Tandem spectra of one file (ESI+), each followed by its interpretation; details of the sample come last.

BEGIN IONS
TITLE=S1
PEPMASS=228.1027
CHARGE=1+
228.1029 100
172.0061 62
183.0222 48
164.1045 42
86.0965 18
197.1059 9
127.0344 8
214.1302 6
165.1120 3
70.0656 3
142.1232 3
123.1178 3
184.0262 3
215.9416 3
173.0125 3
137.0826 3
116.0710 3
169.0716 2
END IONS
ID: Ion formula probably C9H19NNaO2S+. Observed at 109 s.

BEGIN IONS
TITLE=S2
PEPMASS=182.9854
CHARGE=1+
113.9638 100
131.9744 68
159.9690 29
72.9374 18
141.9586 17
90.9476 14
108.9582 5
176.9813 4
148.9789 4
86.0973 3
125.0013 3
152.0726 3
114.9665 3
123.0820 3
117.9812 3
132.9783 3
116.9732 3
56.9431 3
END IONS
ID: Likely inorganic or metal-containing ion. Observed at 117 s.

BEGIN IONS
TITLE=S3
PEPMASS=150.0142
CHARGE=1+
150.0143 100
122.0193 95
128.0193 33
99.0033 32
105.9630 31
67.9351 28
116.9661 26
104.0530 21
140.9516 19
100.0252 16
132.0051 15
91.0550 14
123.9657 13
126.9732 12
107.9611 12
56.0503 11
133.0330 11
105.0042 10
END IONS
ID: Losses from the precursor: CO to 122.0193. Observed at 113 s.

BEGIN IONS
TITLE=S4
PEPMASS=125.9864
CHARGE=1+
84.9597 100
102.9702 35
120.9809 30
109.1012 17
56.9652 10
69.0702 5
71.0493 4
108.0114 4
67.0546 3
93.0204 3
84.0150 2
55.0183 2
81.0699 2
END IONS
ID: Likely calcium adduct ion: CaC3H4NO2+. Observed at 122 s.

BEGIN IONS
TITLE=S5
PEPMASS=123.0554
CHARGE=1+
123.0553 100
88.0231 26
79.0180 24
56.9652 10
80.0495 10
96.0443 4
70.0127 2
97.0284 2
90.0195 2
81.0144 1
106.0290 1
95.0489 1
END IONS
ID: Ion C6H7N2O+, likely [M+H]+ of C6H6N2O; structure open. Class: Pyridines and derivatives. Observed at 129 s.
Chance of each structure for C6H6N2O [M+H]+: Nicotinamide, NC(=O)c1cccnc1: 42%; not listed: 58%
Peak formulas, by exact mass: m/z 79.0180 C5H3O+ (loss of CH4N2); m/z 80.0495 C5H6N+ (loss of HNCO); m/z 96.0443 C5H6NO+ (loss of HCN); m/z 123.0553 precursor

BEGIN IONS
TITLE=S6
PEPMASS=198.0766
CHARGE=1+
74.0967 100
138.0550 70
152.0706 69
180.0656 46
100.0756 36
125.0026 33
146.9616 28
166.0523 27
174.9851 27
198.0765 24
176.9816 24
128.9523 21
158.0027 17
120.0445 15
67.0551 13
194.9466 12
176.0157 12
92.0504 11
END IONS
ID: Ion formula probably C9H12NO4+. May be an in-source fragment. Observed at 106 s.

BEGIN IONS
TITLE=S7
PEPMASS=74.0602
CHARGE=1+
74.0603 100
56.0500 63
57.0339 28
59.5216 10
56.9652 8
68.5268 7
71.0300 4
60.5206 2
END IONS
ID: Ion C3H8NO+, likely [M+H]+ of C3H7NO; structure open. Observed at 113 s.
Chance of each structure for C3H7NO [M+H]+: Aminoacetone, CC(=O)CN: 26%; Propanamide, CCC(N)=O: 4%; 3-Aminopropanal, NCCC=O: 3%; not listed: 67%
Peak formulas, by exact mass: m/z 56.0500 C3H6N+ (loss of H2O); m/z 57.0339 C3H5O+ (loss of NH3); m/z 74.0603 precursor

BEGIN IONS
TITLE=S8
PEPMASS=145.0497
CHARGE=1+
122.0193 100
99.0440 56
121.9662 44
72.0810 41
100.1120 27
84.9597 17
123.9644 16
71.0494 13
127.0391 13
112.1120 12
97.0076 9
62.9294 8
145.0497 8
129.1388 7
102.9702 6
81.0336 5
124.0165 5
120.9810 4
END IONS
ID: Ion formula C6H9O4+; adduct and structure open. Much of the strong signal is not assigned to this ion. Observed at 113 s.

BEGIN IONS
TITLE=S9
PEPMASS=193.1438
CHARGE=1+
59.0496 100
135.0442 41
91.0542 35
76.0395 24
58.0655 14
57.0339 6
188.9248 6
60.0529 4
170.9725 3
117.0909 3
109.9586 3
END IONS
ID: Ion C9H21O4+, likely [M+H]+ of C9H20O4; structure open. Class: Organooxygen compounds. Observed at 110 s.
Chance of each structure for C9H20O4 [M+H]+: 2-[2-(2-hydroxypropoxy)propoxy]propan-1-ol, CC(O)COC(C)COC(C)CO: 11%; 2-[2-(3-hydroxypropoxy)propoxy]propan-1-ol, CC(CO)OCC(C)OCCCO: 4%; not listed: 85%
Peak formulas, by exact mass: m/z 57.0339 C3H5O+; m/z 59.0496 C3H7O+; m/z 91.0542 C7H7+

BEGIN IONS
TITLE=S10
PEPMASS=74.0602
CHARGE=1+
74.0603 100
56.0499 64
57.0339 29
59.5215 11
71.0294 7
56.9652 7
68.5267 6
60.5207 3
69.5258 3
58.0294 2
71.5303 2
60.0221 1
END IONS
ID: Ion C3H8NO+, likely [M+H]+ of C3H7NO; structure open. Observed at 125 s.
Chance of each structure for C3H7NO [M+H]+: Aminoacetone, CC(=O)CN: 26%; Propanamide, CCC(N)=O: 4%; 3-Aminopropanal, NCCC=O: 3%; not listed: 67%
Peak formulas, by exact mass: m/z 56.0499 C3H6N+ (loss of H2O); m/z 57.0339 C3H5O+ (loss of NH3); m/z 74.0603 precursor

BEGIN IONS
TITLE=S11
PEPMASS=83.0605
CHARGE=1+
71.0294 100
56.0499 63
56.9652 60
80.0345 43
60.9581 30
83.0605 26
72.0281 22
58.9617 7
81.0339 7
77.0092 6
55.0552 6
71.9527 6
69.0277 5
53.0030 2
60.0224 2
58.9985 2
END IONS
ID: Ion formula probably C4H7N2+. This spectrum alone may not be enough to confirm it. Much of the strong signal is not assigned to this ion. Observed at 122 s.

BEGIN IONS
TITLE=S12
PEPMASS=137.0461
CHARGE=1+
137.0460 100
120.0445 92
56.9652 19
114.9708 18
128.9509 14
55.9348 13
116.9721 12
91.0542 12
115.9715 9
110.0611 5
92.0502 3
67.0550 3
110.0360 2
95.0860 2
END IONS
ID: Ion formula probably C5H5N4O+. A better scan would help confirm this. Observed at 116 s.

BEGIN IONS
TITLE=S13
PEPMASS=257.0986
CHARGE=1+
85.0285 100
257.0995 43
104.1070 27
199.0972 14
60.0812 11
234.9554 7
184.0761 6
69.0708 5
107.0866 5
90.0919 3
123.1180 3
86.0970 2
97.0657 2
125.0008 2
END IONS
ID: Ion C10H18NaO6+, likely [M+Na]+ of C10H18O6; structure open. Another ion of the same compound would help confirm this. Observed at 117 s.
Peak formulas, by exact mass: m/z 69.0708 C5H9+; m/z 85.0285 C4H5O2+; m/z 107.0866 C8H11+; m/z 199.0972 C10H15O4+ (loss of H3NaO2); m/z 257.0995 precursor

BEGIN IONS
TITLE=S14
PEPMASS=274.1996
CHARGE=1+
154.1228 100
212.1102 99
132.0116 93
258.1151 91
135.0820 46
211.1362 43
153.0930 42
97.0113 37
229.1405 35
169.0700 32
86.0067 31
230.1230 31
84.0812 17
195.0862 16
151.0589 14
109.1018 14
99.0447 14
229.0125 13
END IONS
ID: Ion formula probably C14H28NO4+. This spectrum alone may not be enough to confirm it. Much of the strong signal is not assigned to this ion. Observed at 113 s.

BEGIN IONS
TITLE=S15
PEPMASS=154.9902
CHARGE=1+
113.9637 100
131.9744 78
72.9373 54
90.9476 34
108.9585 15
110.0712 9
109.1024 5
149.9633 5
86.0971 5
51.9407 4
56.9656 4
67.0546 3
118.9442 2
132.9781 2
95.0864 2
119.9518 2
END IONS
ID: Likely inorganic or metal-containing ion. Observed at 117 s.

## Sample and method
Organism: Mus musculus
Mass spectrometer: Q-Exactive
Preparation in this study: Small molecules extracted from mouse lung tissue; positive mode LC-MS/MS on a Q-Exactive.
This injection: material: lung tissue; medium: high-fat diet; latitude and longitude as deposited: 32.84 N, 117.26 W; time: 4 weeks; setting: In chamber; method: positive mode LC-MS/MS, Q-Exactive; genotype: LDLR knockout; treatment: intermittent hypoxia/hypercapnia (IHH)
Title: Mouse Lung Tissue Extract
MassIVE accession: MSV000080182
